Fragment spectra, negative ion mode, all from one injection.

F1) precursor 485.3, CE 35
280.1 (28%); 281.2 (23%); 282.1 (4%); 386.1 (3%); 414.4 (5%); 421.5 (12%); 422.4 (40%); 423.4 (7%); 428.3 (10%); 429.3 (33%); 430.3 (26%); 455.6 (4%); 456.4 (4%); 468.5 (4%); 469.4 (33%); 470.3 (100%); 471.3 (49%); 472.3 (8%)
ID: Tentative composition C22H44O9P-. What was isolated is the M+2 isotope of that ion. RT 79.3 min.

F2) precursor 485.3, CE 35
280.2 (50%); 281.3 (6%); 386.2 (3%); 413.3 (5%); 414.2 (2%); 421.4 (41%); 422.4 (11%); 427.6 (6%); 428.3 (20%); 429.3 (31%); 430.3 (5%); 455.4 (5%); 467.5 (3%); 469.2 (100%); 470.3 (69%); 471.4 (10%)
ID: Tentative composition C22H44O9P-. What was isolated is the M+2 isotope of that ion. RT 79.3 min.

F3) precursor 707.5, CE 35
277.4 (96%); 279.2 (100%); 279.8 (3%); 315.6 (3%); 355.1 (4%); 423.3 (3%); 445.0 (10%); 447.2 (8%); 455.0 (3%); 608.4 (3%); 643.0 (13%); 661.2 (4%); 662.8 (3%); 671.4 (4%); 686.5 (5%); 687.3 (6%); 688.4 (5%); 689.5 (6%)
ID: Tentative composition C40H68O8P-. The call may need more than this one scan. RT 78.6 min.

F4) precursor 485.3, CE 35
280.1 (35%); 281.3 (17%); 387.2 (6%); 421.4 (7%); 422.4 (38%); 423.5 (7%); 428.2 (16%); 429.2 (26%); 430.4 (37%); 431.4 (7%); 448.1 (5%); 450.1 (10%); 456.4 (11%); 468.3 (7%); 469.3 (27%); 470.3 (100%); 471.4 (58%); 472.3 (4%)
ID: Tentative composition C22H44O9P-. What was isolated is the M+2 isotope of that ion. RT 78.8 min.

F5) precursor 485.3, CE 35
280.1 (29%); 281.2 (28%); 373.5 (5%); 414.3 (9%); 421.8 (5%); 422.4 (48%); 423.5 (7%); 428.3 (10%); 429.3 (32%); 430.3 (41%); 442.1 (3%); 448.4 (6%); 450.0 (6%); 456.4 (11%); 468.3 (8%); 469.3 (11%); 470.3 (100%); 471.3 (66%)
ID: Tentative composition C29H42O4P-. The call may need more than this one scan. RT 78.8 min.

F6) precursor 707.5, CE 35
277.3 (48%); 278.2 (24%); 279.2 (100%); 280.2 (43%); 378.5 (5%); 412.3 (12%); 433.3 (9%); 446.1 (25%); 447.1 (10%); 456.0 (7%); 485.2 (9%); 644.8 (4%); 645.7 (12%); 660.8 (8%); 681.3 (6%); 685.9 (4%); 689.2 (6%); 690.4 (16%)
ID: Tentative composition C40H68O8P-. The call may need more than this one scan. RT 79.1 min.

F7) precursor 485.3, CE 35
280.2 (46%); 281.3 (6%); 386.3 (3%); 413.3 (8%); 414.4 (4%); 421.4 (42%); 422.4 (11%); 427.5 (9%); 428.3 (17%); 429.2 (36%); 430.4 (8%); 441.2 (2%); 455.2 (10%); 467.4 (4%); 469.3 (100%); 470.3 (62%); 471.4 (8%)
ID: Tentative composition C29H42O4P-. The call may need more than this one scan. RT 78.8 min.

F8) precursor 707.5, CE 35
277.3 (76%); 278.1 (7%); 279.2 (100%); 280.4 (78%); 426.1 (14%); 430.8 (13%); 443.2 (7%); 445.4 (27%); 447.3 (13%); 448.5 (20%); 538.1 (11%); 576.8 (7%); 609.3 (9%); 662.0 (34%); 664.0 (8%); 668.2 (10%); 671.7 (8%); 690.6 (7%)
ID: Tentative composition C40H68O8P-. The call may need more than this one scan. RT 78.6 min.

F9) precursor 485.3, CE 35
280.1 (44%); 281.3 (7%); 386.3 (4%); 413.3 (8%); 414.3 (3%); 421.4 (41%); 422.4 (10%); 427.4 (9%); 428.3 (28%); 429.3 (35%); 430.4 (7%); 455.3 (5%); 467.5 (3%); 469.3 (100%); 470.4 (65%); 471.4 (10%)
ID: Tentative composition C29H42O4P-. The call may need more than this one scan. RT 79.3 min.

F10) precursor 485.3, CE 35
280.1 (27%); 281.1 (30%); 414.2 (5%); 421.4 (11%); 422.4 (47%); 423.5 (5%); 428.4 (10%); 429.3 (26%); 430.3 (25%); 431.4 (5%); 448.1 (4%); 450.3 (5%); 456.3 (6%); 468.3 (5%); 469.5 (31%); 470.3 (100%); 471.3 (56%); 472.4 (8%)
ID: Tentative composition C22H44O9P-. What was isolated is the M+2 isotope of that ion. RT 79.3 min.

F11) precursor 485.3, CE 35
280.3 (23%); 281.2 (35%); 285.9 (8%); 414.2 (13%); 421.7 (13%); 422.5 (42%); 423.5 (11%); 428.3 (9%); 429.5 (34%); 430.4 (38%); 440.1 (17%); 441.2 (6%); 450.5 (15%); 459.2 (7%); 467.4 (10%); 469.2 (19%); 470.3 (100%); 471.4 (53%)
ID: Tentative composition C29H42O4P-. The call may need more than this one scan. RT 78.3 min.

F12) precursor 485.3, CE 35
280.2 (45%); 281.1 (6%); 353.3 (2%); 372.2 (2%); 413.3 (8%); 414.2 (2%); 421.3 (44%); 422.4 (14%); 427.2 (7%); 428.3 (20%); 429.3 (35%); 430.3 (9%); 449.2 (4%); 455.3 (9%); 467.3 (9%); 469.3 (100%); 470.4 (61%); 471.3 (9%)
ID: Tentative composition C29H42O4P-. The call may need more than this one scan. RT 78.4 min.

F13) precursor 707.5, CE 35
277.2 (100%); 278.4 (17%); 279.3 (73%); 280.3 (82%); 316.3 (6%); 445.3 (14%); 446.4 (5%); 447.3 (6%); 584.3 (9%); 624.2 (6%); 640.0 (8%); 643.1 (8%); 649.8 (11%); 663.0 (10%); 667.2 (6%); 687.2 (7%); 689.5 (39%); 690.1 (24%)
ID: Tentative composition C40H68O8P-. The call may need more than this one scan. RT 79.0 min.

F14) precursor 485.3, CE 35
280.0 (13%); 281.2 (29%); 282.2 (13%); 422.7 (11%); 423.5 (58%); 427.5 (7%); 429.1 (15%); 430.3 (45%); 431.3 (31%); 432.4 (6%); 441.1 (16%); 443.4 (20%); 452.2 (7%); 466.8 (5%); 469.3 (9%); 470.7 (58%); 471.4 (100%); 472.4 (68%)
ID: Tentative composition C22H44O9P-. What was isolated is the M+2 isotope of that ion. RT 79.5 min.

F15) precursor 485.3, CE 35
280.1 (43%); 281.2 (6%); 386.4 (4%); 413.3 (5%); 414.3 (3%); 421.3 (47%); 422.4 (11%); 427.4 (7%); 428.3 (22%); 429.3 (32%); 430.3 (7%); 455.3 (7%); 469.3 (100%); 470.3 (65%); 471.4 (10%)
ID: Tentative composition C22H44O9P-. What was isolated is the M+2 isotope of that ion. RT 78.9 min.

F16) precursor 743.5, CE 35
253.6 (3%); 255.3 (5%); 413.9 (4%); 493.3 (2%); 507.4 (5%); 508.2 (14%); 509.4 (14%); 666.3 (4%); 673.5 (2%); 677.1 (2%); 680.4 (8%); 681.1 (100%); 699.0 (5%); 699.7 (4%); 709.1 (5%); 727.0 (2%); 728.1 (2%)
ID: Tentative composition C40H72O10P-. Another ion of the same compound would help confirm this. RT 79.7 min.

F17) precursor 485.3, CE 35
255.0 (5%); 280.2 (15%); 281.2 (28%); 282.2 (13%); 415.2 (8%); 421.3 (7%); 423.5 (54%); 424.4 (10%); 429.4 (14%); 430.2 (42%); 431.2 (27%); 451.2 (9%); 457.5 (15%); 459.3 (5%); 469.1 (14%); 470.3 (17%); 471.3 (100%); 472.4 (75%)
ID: Tentative composition C29H42O4P-. The call may need more than this one scan. RT 79.4 min.

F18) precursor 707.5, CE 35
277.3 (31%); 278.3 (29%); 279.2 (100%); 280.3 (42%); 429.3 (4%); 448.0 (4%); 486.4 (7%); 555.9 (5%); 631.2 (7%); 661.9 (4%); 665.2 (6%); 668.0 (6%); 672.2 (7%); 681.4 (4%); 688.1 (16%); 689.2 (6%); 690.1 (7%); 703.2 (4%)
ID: Tentative composition C40H68O8P-. The call may need more than this one scan. RT 79.1 min.

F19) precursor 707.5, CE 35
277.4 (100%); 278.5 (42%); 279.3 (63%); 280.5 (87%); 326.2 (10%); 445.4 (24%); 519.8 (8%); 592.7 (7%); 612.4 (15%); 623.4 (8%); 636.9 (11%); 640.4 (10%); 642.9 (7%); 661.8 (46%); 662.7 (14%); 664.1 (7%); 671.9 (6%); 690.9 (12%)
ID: Tentative composition C40H68O8P-. The call may need more than this one scan. RT 78.5 min.

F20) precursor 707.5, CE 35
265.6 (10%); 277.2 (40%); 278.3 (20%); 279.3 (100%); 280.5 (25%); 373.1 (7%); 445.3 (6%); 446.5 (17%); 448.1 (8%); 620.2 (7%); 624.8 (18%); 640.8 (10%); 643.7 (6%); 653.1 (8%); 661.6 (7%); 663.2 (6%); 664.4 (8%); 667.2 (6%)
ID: Tentative composition C40H68O8P-. The call may need more than this one scan. RT 79.6 min.

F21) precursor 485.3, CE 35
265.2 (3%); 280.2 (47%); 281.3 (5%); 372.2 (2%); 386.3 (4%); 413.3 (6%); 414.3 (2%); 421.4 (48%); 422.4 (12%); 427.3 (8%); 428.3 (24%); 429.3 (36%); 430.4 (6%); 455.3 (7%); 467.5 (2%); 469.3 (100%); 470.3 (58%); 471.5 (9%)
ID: Tentative composition C29H42O4P-. The call may need more than this one scan. RT 79.8 min.

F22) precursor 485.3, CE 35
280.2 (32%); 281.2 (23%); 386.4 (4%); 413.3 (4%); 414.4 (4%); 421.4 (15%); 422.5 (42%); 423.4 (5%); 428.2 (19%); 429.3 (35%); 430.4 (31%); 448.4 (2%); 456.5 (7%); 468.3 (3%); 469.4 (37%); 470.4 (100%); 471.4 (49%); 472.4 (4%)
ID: Tentative composition C29H42O4P-. The call may need more than this one scan. RT 79.2 min.

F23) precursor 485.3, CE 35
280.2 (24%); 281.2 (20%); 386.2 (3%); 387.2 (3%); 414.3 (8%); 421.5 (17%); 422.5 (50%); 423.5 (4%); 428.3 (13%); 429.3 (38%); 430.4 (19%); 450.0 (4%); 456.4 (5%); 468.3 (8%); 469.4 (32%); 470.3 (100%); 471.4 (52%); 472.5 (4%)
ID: Tentative composition C22H44O9P-. What was isolated is the M+2 isotope of that ion. RT 78.9 min.

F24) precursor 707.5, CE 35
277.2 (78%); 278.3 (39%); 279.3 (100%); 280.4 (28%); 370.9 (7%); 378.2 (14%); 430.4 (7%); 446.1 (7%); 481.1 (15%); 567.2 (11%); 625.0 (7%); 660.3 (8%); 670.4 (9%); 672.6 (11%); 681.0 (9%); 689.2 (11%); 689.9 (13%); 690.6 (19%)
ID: Tentative composition C40H68O8P-. The call may need more than this one scan. RT 79.6 min.

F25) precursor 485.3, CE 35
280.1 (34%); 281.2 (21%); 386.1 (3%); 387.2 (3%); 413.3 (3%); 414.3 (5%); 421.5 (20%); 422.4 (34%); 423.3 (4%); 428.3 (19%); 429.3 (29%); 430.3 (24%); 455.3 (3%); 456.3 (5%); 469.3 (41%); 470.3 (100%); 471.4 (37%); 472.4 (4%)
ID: Tentative composition C22H44O9P-. What was isolated is the M+2 isotope of that ion. RT 79.7 min.

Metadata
MS platform: LTQ-FT (Thermo Fisher Scientific)
Sample: blank injection
Data set: LC-MS analysis of parsley
Repository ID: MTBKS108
